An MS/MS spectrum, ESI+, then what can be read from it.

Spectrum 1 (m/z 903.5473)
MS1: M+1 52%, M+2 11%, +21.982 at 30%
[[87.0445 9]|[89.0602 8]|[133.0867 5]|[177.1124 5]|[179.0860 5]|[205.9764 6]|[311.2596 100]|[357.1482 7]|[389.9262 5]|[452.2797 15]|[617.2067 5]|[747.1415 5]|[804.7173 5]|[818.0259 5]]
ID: A weak lead: LPE 16:1, C21H42NO7P, [2M+H]+. This ion alone may not settle the call. Estimated probability 0.53. Retention time: 10.6 min. CE 35.
Peak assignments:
  452.2797 C21H43NO7P+
  357.1482 C17H26O6P+
  311.2596 C19H35O3+
  179.0860 C14H11+
  177.1124 C8H17O4+
  133.0867 C6H13O3+
  89.0602 C4H9O2+
  87.0445 C4H7O2+

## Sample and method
Sample origin: Vibrio cholerae
MS platform: Thermo Fusion Orbitrap
Study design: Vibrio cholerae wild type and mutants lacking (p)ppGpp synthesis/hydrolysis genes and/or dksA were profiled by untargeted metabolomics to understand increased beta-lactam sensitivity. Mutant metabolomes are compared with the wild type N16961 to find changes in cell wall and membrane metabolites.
Strain: N16961 background
Genotype: wild type
Material: bacterial cells
Method: rp pos
Sample: sample source: Bacterial origin
Data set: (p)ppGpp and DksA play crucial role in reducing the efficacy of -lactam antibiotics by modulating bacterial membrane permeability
